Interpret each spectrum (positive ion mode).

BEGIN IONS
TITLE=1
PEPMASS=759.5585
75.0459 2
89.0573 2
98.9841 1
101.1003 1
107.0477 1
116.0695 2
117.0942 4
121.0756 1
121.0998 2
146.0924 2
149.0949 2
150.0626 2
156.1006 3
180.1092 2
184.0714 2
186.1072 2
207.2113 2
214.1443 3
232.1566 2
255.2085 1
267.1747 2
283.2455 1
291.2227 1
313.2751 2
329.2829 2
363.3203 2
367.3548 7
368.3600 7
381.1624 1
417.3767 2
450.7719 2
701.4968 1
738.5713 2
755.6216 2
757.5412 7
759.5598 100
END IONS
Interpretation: Ion formula probably C40H80NaO11+. Another ion of the same compound would help confirm this. Elutes at 7.7 min.

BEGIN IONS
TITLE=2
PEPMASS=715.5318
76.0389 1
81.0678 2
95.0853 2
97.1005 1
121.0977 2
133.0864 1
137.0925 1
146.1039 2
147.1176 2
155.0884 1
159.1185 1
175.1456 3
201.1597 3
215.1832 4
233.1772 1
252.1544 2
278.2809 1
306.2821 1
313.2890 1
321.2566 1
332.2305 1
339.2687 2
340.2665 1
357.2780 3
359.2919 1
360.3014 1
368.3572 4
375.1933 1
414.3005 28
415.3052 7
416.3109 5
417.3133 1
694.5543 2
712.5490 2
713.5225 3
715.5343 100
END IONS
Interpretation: Ion formula probably C38H76NaO10+. Another ion of the same compound would help confirm this. Elutes at 7.8 min.

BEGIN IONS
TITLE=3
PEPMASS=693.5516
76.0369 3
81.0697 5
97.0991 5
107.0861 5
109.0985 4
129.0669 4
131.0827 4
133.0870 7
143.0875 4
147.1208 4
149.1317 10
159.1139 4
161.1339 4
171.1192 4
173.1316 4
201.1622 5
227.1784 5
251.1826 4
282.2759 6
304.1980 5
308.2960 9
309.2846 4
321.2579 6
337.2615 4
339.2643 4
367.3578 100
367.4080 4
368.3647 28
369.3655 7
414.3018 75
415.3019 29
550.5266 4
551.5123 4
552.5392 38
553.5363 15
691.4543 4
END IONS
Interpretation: Ion formula probably C38H77O10+. A better scan would help confirm this. Elutes at 7.8 min.

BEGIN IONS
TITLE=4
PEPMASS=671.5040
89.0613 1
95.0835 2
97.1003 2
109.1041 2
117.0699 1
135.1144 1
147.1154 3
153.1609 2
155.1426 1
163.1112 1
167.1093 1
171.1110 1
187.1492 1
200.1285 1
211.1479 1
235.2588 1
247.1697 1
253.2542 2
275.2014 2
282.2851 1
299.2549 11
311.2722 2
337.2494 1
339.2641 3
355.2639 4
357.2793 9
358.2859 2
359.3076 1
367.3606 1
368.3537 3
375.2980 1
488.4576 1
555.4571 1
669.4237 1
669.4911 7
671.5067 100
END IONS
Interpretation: Small ions: 117.0699 C9H9+, 97.1003 C7H13+. Elutes at 7.8 min.

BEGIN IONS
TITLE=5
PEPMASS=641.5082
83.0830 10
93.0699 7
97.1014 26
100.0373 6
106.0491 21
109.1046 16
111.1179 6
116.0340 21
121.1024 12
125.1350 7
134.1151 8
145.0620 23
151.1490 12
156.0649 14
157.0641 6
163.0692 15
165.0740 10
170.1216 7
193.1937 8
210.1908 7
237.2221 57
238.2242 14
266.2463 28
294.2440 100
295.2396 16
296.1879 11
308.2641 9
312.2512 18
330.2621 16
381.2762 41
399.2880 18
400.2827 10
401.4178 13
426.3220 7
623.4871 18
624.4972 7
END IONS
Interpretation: C36H69N2O7+; most likely C36H68N2O7 as [M+H]+. No structure assigned. Confidence 0.91. Elutes at 7.9 min.
Candidates for C36H68N2O7 [M+H]+, with the chance of each: CC(C)CCCCCCCCCCCC(=O)OC(CCCCCCCCCCC(C)C)CC(=O)NCC(=O)NC(CO)C(=O)O: 0.09 | Topostin D (D640), CCCCCCCCCCCCCC(CC(=O)NCC(=O)NC(CO)C(=O)O)OC(=O)CCCCCCCCCCCC(C)C: 0.09 | NAGlySer 15:0/16:0, CCCCCCCCCCCCCCC(=O)OC(CCCCCCCC)CCCCCCC(=O)NCC(=O)NC(CO)C(=O)O: 0.05 | not listed: 0.77

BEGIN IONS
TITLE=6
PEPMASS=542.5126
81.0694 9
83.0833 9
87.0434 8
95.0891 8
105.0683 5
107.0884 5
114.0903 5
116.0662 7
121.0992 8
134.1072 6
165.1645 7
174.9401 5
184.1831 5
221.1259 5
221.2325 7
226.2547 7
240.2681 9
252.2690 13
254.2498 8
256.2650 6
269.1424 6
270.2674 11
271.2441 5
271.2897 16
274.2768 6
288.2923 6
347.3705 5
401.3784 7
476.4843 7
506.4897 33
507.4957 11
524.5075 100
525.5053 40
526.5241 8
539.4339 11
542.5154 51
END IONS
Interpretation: Neutral losses: 2 H2O to 506.4897. Composition C33H68NO4+; not identified further. A better scan would help confirm this. Elutes at 7.9 min.

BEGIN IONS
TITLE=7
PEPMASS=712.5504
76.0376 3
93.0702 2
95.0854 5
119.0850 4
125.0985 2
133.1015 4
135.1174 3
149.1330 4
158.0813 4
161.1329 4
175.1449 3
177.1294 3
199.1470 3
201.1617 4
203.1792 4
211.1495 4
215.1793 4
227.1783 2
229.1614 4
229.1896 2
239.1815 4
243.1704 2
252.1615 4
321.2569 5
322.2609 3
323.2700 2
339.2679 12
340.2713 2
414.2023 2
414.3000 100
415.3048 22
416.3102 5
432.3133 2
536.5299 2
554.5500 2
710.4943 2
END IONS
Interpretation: Ion formula probably C44H74NO6+. A better scan would help confirm this. Confidence 0.85. Elutes at 8.0 min.
Candidates for C44H73NO6 [M+H]+, with the chance of each: CCCCCC=CCC=CCCCCCCCC(=O)OC1CCC2(C)C(CCC3C2CC(O)C2(C)C(C(C)CCC(=O)NCC(=O)O)CCC32)C1: 0.29 | not listed: 0.71

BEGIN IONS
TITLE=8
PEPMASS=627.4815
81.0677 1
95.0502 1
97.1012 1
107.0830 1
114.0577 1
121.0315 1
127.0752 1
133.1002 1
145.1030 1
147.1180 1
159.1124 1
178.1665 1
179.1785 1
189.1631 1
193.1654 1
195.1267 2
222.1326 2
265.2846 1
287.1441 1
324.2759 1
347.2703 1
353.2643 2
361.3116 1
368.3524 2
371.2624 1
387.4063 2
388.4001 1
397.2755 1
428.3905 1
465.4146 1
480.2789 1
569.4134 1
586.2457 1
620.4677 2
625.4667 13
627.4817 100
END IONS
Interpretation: Composition C34H68NaO8+; not identified further. Another ion of the same compound would help confirm this. Elutes at 8.0 min.

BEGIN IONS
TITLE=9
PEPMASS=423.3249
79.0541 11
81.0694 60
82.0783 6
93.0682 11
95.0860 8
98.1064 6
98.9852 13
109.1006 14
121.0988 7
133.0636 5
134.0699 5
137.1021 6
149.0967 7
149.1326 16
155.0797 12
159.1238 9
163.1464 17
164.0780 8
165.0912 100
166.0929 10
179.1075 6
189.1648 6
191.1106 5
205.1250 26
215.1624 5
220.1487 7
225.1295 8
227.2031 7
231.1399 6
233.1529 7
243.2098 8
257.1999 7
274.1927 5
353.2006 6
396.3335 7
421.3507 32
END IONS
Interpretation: Ion formula probably C29H43O2+. Likely class: Prenol lipids. Confidence 0.68. Elutes at 8.0 min.
Candidates, with the chance of each: Vatiquinone, CC(C)=CCCC(C)=CCCC(C)=CCCC(C)(O)CCC1=C(C)C(=O)C(C)=C(C)C1=O as [M+H-H2O]+: 0.25 | CC(C)=CCCC(C)=CC=CC(C)=CCCC1(C)CCc2c(C)c(O)c(C)c(C)c2O1 as [M+H]+: 0.04 | not listed: 0.71

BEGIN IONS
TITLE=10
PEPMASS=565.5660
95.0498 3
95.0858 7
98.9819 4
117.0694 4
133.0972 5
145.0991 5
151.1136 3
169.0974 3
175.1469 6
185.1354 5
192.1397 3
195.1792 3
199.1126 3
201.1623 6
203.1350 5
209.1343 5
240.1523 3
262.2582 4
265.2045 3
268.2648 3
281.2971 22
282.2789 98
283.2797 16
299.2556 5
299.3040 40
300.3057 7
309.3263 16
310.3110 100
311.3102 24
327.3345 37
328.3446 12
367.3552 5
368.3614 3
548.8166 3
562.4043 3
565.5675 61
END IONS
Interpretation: Likely N-[2-(hexadecanoylamino)ethyl]octadecanamide, CCCCCCCCCCCCCCCCCC(=O)NCCNC(=O)CCCCCCCCCCCCCCC or a close isomer (C36H72N2O2, [M+H]+). Confidence 0.71. Elutes at 8.1 min.
Candidates for C36H72N2O2 [M+H]+, with the chance of each: N-[2-(hexadecanoylamino)ethyl]octadecanamide, CCCCCCCCCCCCCCCCCC(=O)NCCNC(=O)CCCCCCCCCCCCCCC: 0.71 | not listed: 0.29

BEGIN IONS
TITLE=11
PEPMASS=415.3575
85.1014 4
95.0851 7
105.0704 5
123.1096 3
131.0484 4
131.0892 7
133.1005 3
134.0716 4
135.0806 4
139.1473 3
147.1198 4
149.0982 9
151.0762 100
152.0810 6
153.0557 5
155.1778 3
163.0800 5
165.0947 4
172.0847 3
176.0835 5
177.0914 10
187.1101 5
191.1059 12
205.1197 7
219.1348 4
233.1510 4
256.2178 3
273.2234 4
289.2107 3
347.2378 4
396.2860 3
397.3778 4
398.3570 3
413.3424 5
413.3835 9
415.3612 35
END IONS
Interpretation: Assigned ions: 191.1059 C12H15O2+, 177.0914 C11H13O2+, 151.0762 C9H11O2+, 105.0704 C8H9+, 95.0851 C7H11+, 85.1014 C6H13+. Ion formula probably C28H47O2+. Likely class: Prenol lipids. Confidence 0.88. Elutes at 8.1 min.
Candidates for C28H46O2 [M+H]+, with the chance of each: CC(=CCCC(C)CCCC1(C)CCc2cc(O)c(C)c(C)c2O1)CCCC(C)C: 0.12 | CC(C)=CCCC(C)CCCC(C)CCCC1(C)CCc2cc(O)c(C)c(C)c2O1: 0.12 | CC(=CCCC1(C)CCc2cc(O)c(C)c(C)c2O1)CCCC(C)CCCC(C)C: 0.11 | CC(=CCCC(C)CCCC1(C)CCc2c(C)c(O)cc(C)c2O1)CCCC(C)C: 0.10 | dehydro-gamma-tocopherol, Cc1c(O)cc2c(c1C)OC(C)(CCCC(C)CCCC(C)CCCC(C)C)C=C2: 0.07 | not listed: 0.48

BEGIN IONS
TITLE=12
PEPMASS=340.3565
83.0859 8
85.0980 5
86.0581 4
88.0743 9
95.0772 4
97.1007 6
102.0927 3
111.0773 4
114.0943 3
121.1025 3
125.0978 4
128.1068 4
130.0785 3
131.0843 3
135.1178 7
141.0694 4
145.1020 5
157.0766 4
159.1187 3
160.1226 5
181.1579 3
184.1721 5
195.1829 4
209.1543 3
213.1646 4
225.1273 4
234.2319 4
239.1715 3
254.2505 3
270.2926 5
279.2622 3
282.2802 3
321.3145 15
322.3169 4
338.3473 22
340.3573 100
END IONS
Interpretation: Composition C22H46NO+; not identified further. A better scan would help confirm this. Elutes at 8.1 min.

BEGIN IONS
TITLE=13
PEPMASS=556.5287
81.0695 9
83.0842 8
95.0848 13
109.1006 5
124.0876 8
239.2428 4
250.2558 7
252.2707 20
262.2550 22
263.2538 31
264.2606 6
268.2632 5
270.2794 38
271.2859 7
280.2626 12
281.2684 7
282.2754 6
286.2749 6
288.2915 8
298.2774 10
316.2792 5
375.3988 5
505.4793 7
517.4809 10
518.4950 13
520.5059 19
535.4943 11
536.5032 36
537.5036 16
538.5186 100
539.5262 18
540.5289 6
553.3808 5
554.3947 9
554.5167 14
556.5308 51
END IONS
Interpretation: Neutral losses: H2O to 538.5186, 2 H2O to 520.5059. C34H70NO4+; most likely C34H69NO4 as [M+H]+. No structure assigned. Confidence 0.96. Elutes at 8.1 min.

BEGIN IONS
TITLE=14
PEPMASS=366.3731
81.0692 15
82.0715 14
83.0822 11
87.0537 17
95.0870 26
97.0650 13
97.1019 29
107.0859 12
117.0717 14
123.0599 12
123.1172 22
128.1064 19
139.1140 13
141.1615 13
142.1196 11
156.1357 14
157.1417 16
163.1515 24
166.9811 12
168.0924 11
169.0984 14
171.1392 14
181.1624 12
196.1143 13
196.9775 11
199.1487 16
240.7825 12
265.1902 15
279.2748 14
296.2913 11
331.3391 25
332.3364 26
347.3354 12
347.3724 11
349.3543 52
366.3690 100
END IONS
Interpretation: Small ions: 123.1172 C9H15+, 97.1019 C7H13+, 81.0692 C6H9+. Elutes at 8.1 min.

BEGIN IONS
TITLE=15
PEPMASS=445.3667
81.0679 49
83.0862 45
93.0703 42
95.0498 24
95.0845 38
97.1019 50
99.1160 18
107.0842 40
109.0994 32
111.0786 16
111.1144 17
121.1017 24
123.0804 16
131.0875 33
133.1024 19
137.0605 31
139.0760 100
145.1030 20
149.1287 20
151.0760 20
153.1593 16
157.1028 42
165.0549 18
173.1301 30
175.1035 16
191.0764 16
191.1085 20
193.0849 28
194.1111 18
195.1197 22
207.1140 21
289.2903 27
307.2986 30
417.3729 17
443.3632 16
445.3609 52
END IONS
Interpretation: Neutral losses: CO to 417.3729. Small ions: 139.0760 C8H11O2+, 97.1019 C7H13+, 83.0862 C6H11+. Elutes at 8.2 min.

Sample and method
Organism: Homo sapiens
Instrument: maXis
Preparation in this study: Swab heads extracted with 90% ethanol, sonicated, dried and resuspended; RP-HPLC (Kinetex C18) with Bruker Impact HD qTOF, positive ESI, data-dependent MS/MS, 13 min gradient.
Material: feces (swab extract)
Extract: 90% ethanol
Method: RP C18 LC-MS/MS positive, maXis qTOF
Project: AMG 500 antibiotics 09222016
Accession: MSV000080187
